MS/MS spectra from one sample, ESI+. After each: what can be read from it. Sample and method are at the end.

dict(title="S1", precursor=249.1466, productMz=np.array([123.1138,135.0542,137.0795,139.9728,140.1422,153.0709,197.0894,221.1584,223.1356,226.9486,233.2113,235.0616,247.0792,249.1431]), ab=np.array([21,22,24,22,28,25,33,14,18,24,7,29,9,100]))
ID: By mass alone: 140.1422 C9H18N+. Formula: undetermined. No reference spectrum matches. RT = 3.6 min

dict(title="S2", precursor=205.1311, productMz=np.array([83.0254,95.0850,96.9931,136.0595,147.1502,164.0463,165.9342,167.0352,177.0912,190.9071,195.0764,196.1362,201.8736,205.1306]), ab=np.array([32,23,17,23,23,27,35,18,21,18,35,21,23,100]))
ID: By mass alone: 95.0850 C7H11+. Formula: undetermined. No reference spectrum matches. RT = 3.9 min

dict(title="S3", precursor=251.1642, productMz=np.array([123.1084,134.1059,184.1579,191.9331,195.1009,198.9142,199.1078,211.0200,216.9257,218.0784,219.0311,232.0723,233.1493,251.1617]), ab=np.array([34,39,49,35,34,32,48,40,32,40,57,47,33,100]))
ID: Best ion formula, uncertain: C13H24NaO3+. This ion alone may not settle the call. Much of the strong signal is not assigned to this ion. RT = 4.1 min

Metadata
Source: Homo sapiens
Acquired on: maXis
Study design: Skin molecules were sampled by swabbing the hands of volunteers and their mobile phones to test whether traces of a person can be detected on objects. Runs cover several hand samples per volunteer plus one phone sample.
This injection: method: C18 reverse phase, ESI positive, maXis; material: hand skin swab; clinical group: healthy; extract: ethanol-water (1:1)
Dataset: Trace detection of skin molecules on objects Volunteers 1-11 MS/MS Data
MassIVE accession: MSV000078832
